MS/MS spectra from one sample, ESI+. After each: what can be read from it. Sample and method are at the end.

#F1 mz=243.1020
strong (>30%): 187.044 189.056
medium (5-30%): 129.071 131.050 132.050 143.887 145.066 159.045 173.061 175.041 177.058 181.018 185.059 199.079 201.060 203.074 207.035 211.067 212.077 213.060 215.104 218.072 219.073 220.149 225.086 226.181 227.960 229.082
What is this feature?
The ion is C15H15O3+. A better scan would help confirm this. Retention time: 413 s.

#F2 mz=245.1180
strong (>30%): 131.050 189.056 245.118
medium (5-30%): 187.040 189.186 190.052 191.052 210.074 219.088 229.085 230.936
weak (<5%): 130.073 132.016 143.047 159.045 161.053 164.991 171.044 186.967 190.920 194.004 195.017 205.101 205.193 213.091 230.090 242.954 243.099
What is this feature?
[M+H]+ of C15H16O3; best candidate, uncertain: Osthole, COc1ccc2ccc(=O)oc2c1CC=C(C)C. Retention time: 378 s.
Chance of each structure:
- Osthole, COc1ccc2ccc(=O)oc2c1CC=C(C)C as [M+H]+: 0.56
- 7-methoxy-8-pent-2-enylchromen-2-one, CCC=CCc1c(OC)ccc2ccc(=O)oc12 as [M+H]+: 0.07
- Osthol, COc1ccc2ccc(=O)oc2c1CCC(C)(C)O as [M+H-H2O]+: 0.05
- 7-methoxy-8-(3-methylbut-3-enyl)chromen-2-one, C=C(C)CCc1c(OC)ccc2ccc(=O)oc12 as [M+H]+: 0.04
- none of these: 0.28
Peak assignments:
- 131.050 C9H7O+
- 171.044 C11H7O2+ loss of C4H10O
- 187.040 C11H7O3+ loss of C4H10
- 189.056 C11H9O3+ loss of C4H8
- 229.085 C14H13O3+ loss of CH4
- 245.118 precursor

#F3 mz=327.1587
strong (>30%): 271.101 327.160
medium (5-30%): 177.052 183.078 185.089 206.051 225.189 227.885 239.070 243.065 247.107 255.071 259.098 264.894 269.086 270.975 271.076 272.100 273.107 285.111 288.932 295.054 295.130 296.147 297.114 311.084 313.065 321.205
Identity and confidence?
Tentative composition C20H23O4+. Retention time: 422 s.

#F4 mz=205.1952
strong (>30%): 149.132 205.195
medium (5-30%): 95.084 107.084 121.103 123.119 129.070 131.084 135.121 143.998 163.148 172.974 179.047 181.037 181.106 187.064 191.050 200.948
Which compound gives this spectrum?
The ion is C15H25+. Much of the strong signal is not assigned to this ion. Retention time: 416 s.

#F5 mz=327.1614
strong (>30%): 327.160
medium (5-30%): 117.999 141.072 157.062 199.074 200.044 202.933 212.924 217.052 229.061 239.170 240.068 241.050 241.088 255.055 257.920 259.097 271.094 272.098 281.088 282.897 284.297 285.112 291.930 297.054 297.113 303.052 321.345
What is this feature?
Tentative composition C20H23O4+. A better scan would help confirm this. Retention time: 425 s.

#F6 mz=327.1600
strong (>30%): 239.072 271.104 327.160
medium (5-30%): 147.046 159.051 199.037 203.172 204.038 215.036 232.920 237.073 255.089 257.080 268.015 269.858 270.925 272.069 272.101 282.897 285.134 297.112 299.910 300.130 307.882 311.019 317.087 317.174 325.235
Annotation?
Tentative composition C20H23O4+. A better scan would help confirm this. Retention time: 390 s.

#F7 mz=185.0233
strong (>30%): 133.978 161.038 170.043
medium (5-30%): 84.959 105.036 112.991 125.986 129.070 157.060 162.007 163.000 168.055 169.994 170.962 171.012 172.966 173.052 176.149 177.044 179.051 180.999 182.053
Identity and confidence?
Tentative composition C11H5O3+. This ion alone may not settle the call. Much of the strong signal is not assigned to this ion. Retention time: 414 s.

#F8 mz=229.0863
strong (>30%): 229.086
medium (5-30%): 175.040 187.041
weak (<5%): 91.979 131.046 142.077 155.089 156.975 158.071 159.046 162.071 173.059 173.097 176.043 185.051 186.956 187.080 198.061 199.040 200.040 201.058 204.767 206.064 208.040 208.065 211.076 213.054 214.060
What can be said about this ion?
The ion is C14H13O3+. Retention time: 425 s.

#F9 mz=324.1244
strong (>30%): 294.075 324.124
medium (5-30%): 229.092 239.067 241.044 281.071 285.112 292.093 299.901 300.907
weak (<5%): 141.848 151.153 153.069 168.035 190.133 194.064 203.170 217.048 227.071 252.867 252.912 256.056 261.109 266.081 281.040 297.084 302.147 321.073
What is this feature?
Tentative composition C19H18NO4+. Retention time: 397 s.

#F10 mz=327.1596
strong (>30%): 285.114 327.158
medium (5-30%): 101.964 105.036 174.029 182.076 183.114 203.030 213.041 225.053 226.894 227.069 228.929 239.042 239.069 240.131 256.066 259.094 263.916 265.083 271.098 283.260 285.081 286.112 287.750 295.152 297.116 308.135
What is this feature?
C20H23O4+; most likely C20H22O4 as [M+H]+. No structure assigned. Retention time: 392 s.

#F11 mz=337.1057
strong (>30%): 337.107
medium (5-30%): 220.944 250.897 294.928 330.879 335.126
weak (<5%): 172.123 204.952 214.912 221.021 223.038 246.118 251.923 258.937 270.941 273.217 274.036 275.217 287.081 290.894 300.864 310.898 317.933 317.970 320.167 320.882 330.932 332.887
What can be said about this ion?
Tentative composition C18H18NaO5+. This ion alone may not settle the call. Retention time: 407 s.

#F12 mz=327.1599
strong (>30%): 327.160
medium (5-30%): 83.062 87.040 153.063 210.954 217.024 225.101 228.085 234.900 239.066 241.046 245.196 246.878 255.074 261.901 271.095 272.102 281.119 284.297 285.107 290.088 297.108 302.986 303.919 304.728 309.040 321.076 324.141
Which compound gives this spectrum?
Tentative composition C20H23O4+. A better scan would help confirm this. Retention time: 423 s.

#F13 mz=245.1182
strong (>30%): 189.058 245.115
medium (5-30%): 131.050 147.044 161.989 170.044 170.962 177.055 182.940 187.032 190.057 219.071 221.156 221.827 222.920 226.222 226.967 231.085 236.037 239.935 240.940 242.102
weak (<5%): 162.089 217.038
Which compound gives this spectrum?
Tentative composition C15H17O3+. Retention time: 381 s.

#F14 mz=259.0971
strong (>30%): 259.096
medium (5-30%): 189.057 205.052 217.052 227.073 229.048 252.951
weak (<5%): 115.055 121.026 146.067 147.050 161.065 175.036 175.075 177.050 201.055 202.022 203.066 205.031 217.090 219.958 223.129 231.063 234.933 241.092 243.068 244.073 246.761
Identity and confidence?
The ion is C15H15O4+. Retention time: 426 s.

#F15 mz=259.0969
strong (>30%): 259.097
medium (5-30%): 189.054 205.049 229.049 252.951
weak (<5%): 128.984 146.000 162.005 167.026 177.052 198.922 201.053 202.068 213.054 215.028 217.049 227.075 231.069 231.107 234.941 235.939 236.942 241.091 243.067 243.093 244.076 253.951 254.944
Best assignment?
The ion is C15H15O4+. Retention time: 428 s.

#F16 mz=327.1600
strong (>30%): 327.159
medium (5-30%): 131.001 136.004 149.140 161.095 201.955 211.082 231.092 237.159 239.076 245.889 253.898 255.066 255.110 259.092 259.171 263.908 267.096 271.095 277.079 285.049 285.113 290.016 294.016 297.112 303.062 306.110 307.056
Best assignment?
Tentative composition C20H23O4+. Retention time: 389 s.

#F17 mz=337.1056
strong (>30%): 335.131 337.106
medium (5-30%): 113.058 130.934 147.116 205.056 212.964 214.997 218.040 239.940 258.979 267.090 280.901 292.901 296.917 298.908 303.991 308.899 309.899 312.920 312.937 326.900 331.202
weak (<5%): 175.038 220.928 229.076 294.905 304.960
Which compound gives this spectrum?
Tentative composition C18H18NaO5+. This ion alone may not settle the call. Retention time: 406 s.

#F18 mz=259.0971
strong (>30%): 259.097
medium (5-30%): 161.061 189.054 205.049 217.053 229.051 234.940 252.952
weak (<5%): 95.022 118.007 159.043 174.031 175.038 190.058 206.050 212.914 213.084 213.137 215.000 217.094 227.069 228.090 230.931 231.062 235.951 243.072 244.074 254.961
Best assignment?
The ion is C15H15O4+. Retention time: 429 s.

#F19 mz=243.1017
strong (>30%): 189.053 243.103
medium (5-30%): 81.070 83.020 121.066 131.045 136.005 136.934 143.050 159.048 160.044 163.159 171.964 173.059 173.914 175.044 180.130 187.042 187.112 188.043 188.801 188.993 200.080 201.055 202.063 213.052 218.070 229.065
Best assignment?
C15H15O3+; most likely C15H14O3 as [M+H]+. No structure assigned. Retention time: 382 s.

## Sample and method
Species: Citrus sinensis
Instrument: maXis 4G
Preparation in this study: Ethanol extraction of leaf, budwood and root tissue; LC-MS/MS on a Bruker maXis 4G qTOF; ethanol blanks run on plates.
Health: Survivor
Setting: orchard grove
Extract: ethanol
Strain: Parson Brown scion
Genotype: rootstock Sour Orange
Material: Budwood
Disease rating: 2
Project: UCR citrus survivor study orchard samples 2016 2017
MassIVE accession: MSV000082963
